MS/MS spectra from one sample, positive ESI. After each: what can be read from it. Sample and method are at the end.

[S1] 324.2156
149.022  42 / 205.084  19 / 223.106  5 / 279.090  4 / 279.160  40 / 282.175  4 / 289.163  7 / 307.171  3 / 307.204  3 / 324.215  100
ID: Ion formula C18H30NO4+; adduct and structure open. A better scan would help confirm this. RT 0.1 min.
Peak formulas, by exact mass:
149.022 C8H5O3+
279.160 C16H23O4+ (loss of C2H7N)
324.215 C18H30NO4+ precursor

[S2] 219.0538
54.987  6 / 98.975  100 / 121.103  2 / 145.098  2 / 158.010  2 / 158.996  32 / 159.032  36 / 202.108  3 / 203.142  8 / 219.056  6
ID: Likely metal adduct ion. RT 0.1 min.

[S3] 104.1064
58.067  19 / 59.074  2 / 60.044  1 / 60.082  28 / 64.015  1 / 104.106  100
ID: Tentative composition C5H14NO+. A better scan would help confirm this. RT 0.4 min.

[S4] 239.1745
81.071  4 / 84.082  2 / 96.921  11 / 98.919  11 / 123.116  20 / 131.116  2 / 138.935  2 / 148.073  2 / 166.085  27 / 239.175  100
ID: Ion formula C13H23N2O2+; adduct and structure open. A better scan would help confirm this. RT 0.4 min.
Peak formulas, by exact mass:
81.071 C6H9+
123.116 C9H15+
131.116 C6H15N2O+
166.085 C9H12NO2+ (loss of C4H11N)
239.175 C13H23N2O2+ precursor
Possible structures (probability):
1-(2,2,6,6-tetramethylpiperidin-4-yl)pyrrolidine-2,5-dione, CC1(C)CC(N2C(=O)CCC2=O)CC(C)(C)N1 as [M+H]+ 0.27
1-(2,2,6,6-tetramethylpiperidin-4-yl)pyrrolidine-2,4-dione, CC1(C)CC(N2CC(=O)CC2=O)CC(C)(C)N1 as [M+H]+ 0.08
3-(2,2,6,6-tetramethylpiperidin-4-yl)pyrrolidine-2,5-dione, CC1(C)CC(C2CC(=O)NC2=O)CC(C)(C)N1 as [M+H]+ 0.07
CC1(C)CC(NC(=O)CCC(=O)O)CC(C)(C)N1 as [M+H-H2O]+ 0.03
something else 0.55

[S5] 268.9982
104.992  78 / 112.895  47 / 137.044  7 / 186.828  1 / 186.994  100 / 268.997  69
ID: Reads as salt cluster ion (C6H9O6Na4+). RT 0.4 min.

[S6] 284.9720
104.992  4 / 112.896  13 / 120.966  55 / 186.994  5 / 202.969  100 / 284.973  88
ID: Likely inorganic or metal-containing ion. RT 0.4 min.

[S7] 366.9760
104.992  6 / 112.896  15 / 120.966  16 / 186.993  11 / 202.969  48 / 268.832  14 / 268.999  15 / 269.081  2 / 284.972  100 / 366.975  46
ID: Likely inorganic or metal-containing ion. RT 0.4 min.

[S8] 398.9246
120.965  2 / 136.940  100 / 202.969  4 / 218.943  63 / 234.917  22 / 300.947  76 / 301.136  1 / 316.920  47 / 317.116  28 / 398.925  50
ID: Likely inorganic or metal-containing ion. RT 0.4 min.

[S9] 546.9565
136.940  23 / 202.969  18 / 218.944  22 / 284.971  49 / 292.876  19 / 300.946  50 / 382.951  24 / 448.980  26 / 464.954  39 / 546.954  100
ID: Likely inorganic or metal-containing ion. RT 0.4 min.

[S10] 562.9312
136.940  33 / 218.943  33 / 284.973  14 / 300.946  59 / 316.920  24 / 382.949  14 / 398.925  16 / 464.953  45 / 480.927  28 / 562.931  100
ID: Likely inorganic or metal-containing ion. RT 0.4 min.

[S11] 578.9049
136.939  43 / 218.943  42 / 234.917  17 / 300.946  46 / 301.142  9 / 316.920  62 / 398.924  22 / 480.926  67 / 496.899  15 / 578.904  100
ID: Likely inorganic or metal-containing ion. RT 0.4 min.

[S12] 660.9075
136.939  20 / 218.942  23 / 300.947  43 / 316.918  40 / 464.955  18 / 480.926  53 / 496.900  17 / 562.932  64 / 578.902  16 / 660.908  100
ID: Likely inorganic or metal-containing ion. RT 0.4 min.

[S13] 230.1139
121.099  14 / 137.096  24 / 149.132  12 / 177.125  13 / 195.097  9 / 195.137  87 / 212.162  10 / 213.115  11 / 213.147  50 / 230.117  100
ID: Low-mass fragments fit 149.132 C11H17+, 137.096 C9H13O+. No confident formula. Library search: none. RT 0.5 min.

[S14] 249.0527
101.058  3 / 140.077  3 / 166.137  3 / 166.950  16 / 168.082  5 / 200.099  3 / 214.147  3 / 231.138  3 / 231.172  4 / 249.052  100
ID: No confident formula. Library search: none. RT 0.5 min.

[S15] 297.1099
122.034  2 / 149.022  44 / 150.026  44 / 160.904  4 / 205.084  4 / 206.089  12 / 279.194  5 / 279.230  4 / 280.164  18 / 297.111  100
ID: Tentative composition C18H17O4+. RT 0.5 min.

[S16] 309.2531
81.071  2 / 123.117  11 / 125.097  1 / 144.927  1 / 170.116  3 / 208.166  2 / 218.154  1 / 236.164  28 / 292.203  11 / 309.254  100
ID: C18H33N2O2+; most likely C18H32N2O2 as [M+H]+. No structure assigned. A better scan would help confirm this. RT 0.5 min.
Peak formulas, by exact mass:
123.117 C9H15+
170.116 C9H16NO2+
236.164 C14H22NO2+ (loss of C4H11N)
309.254 C18H33N2O2+ precursor

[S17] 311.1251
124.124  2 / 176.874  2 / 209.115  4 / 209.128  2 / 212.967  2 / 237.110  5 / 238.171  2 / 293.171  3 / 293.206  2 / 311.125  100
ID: Tentative composition C19H19O4+. This spectrum alone may not be enough to confirm it. RT 0.5 min.

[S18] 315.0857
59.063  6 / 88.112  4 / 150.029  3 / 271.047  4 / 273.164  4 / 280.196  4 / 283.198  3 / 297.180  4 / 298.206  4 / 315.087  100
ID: Low-mass fragments fit 88.112 C5H14N+. No confident formula. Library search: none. RT 0.5 min.

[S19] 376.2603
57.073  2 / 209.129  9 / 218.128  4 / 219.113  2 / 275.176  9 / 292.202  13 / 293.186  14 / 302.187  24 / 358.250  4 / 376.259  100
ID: [M+H]+ of C21H33N3O3; best candidate, uncertain: CC(C)(C)C(=O)Nc1cc(NC(=O)C(C)(C)C)cc(NC(=O)C(C)(C)C)c1. Class: Benzene and substituted derivatives. RT 0.5 min.
Peak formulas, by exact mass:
209.129 C11H17N2O2+
218.128 C12H16N3O+
219.113 C12H15N2O2+
275.176 C16H23N2O2+
292.202 C16H26N3O2+ (loss of C5H8O)
293.186 C16H25N2O3+ (loss of C5H9N)
302.187 C17H24N3O2+ (loss of C4H10O)
358.250 C21H32N3O2+ (loss of H2O)
376.259 C21H34N3O3+ precursor
Possible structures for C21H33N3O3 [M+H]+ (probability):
CC(C)(C)C(=O)Nc1cc(NC(=O)C(C)(C)C)cc(NC(=O)C(C)(C)C)c1 0.70
something else 0.30

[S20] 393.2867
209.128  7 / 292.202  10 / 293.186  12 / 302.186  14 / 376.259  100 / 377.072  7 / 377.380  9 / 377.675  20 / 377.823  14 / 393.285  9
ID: [M+NH4]+ of C21H33N3O3; best candidate, uncertain: CC(C)(C)C(=O)Nc1cc(NC(=O)C(C)(C)C)cc(NC(=O)C(C)(C)C)c1. Class: Benzene and substituted derivatives. RT 0.5 min.
Peak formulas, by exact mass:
209.128 C11H17N2O2+
292.202 C16H26N3O2+
293.186 C16H25N2O3+
302.186 C19H26O3+•
376.259 C21H34N3O3+ (loss of NH3)
393.285 C21H37N4O3+ precursor
Possible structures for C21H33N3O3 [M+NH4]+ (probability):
CC(C)(C)C(=O)Nc1cc(NC(=O)C(C)(C)C)cc(NC(=O)C(C)(C)C)c1 0.62
N-[3,5-bis(2-methylbutanoylamino)phenyl]-2-methylbutanamide, CCC(C)C(=O)Nc1cc(NC(=O)C(C)CC)cc(NC(=O)C(C)CC)c1 0.05
something else 0.33

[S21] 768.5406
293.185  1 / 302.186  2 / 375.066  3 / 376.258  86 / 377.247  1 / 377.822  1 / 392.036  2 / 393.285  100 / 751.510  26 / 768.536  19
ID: C42H70N7O6+; most likely C21H33N3O3 as [2M+NH4]+. No structure assigned. This ion alone may not settle the call. RT 0.6 min.
Peak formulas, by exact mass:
376.258 C21H34N3O3+
393.285 C21H37N4O3+
751.510 C42H67N6O6+ (loss of NH3)
768.536 C42H70N7O6+ precursor

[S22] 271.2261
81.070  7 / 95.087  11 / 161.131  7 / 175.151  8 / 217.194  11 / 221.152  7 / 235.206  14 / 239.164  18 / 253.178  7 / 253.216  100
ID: Ion formula C16H31O3+; adduct and structure open. A better scan would help confirm this. RT 0.7 min.
Peak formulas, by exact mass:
81.070 C6H9+
217.194 C16H25+ (loss of 3 H2O)
235.206 C16H27O+ (loss of 2 H2O)
253.216 C16H29O2+ (loss of H2O)

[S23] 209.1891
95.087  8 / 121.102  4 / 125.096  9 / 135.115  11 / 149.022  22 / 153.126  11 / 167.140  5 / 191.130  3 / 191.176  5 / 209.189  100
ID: Ion formula C14H25O+; adduct and structure open. A better scan would help confirm this. RT 0.8 min.

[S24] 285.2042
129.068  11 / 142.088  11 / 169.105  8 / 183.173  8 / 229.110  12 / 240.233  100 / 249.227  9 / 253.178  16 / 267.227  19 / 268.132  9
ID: Neutral losses: CH4O to 253.178. No confident formula. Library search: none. RT 0.8 min.

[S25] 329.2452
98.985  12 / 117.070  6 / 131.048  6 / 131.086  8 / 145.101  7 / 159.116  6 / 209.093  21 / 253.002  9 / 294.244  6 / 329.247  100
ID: Tentative composition C22H33O2+. RT 0.8 min.

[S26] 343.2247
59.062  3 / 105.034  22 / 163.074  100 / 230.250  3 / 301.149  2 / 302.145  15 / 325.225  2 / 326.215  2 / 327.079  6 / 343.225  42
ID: [M+Na]+ of C20H32O3; best candidate, uncertain: Grindelic acid, CC1=CCC2C(C)(C)CCCC2(C)C12CCC(C)(CC(=O)O)O2. A better scan would help confirm this. RT 0.8 min.
Peak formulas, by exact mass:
105.034 C7H5O+
163.074 C10H11O2+
343.225 C20H32NaO3+ precursor
Possible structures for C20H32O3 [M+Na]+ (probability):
Grindelic acid, CC1=CCC2C(C)(C)CCCC2(C)C12CCC(C)(CC(=O)O)O2 0.51
something else 0.49

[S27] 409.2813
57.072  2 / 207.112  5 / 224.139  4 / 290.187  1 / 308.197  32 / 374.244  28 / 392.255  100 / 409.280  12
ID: Tentative composition C21H37N4O4+. RT 0.8 min.
Peak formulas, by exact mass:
207.112 C11H15N2O2+
224.139 C11H18N3O2+
308.197 C16H26N3O3+
374.244 C21H32N3O3+ (loss of H2O + NH3)
392.255 C21H34N3O4+ (loss of NH3)
409.280 C21H37N4O4+ precursor
Possible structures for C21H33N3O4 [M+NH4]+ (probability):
CC(C)(C)C(=O)Nc1cc(NC(=O)C(C)(C)C)c(O)c(NC(=O)C(C)(C)C)c1 (in silico) 0.17
something else 0.83

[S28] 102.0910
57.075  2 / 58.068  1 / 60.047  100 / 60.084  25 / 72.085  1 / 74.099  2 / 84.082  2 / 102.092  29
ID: Tentative composition C5H12NO+. RT 0.9 min.

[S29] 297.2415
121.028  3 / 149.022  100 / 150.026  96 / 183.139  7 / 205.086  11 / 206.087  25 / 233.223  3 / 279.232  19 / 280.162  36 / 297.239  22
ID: Tentative composition C18H33O3+. This ion alone may not settle the call. Some main peaks are unassigned, so the spectrum may be mixed. RT 0.9 min.

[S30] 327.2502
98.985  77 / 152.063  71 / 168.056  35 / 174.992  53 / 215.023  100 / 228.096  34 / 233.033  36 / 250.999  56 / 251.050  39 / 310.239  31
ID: Tentative composition C19H35O4+. This spectrum alone may not be enough to confirm it. RT 0.9 min.

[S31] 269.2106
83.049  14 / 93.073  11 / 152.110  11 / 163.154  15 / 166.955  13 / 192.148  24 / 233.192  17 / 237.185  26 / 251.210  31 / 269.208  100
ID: Tentative composition C16H29O3+. RT 0.9 min.

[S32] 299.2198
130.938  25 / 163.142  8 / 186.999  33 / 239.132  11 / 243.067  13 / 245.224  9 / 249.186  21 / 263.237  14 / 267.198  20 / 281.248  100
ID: Low-mass fragments fit 163.142 C7H19N2O2+. No confident formula. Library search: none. RT 0.9 min.

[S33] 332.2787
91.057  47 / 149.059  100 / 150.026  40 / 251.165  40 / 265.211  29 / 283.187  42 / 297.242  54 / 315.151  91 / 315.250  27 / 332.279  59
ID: Tentative composition C18H38NO4+. RT 0.9 min.

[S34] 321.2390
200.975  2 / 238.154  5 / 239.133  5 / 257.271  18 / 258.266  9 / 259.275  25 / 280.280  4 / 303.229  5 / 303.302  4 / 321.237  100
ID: Ion formula C18H34NaO3+; adduct and structure open. This ion alone may not settle the call. RT 1.0 min.

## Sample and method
Organism or sample type: Mus musculus
Genotype: RAGE knockout
Material: macrophages
Treatment: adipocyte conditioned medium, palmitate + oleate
Method: QTOF positive mode
Data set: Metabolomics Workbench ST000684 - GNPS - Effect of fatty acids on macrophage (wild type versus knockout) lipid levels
